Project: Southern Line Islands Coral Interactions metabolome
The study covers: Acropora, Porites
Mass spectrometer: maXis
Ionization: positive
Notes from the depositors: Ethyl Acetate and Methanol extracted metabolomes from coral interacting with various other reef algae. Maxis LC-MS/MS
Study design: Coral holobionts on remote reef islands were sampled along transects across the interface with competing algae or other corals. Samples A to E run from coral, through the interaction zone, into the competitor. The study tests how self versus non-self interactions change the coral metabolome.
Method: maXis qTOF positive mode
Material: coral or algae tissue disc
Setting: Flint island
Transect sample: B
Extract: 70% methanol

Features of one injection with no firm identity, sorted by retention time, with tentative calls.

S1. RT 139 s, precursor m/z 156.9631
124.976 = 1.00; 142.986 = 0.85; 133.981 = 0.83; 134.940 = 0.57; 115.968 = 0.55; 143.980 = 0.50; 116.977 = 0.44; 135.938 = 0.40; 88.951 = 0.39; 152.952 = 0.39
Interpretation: Likely inorganic or metal-containing ion. (p = 0.80)

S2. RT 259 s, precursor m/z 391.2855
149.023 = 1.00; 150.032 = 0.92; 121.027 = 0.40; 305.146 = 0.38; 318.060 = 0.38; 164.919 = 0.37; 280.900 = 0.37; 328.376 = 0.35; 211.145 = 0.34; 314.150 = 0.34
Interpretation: Best ion formula, uncertain: C24H39O4+. Some main peaks are unassigned, so the spectrum may be mixed.

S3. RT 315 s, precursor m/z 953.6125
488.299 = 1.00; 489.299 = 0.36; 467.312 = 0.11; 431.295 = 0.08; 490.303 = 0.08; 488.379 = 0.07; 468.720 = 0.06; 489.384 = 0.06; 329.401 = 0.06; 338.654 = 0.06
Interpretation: Best ion formula, uncertain: C52H86N2NaO12+. (p = 0.81)

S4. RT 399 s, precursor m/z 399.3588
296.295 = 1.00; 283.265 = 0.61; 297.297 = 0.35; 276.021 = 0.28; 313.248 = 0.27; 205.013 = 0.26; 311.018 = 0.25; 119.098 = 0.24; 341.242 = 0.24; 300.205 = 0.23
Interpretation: Best ion formula, uncertain: C23H47N2O3+. Some main peaks are unassigned, so the spectrum may be mixed.

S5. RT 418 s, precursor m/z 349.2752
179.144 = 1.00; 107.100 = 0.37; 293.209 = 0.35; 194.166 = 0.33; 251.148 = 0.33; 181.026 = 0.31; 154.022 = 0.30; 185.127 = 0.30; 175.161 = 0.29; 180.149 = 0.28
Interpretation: Best ion formula, uncertain: C22H37O3+. Some main peaks are unassigned, so the spectrum may be mixed.

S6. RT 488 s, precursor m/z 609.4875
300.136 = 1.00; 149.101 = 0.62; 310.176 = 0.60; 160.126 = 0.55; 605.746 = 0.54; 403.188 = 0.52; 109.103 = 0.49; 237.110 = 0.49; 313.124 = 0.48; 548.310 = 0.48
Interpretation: Best ion formula, uncertain: C40H65O4+. Some main peaks are unassigned, so the spectrum may be mixed.

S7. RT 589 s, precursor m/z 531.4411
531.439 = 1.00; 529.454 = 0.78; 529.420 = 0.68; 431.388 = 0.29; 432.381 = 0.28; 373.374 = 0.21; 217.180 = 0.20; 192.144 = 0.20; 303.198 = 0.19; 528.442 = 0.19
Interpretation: Best ion formula, uncertain: C34H59O4+. Some main peaks are unassigned, so the spectrum may be mixed.

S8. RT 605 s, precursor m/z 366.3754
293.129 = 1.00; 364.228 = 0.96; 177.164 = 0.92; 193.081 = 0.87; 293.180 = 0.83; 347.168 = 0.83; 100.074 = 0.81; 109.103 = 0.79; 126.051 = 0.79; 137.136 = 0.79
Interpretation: Best ion formula, uncertain: C24H48NO+. A better scan would help confirm this. Some main peaks are unassigned, so the spectrum may be mixed.
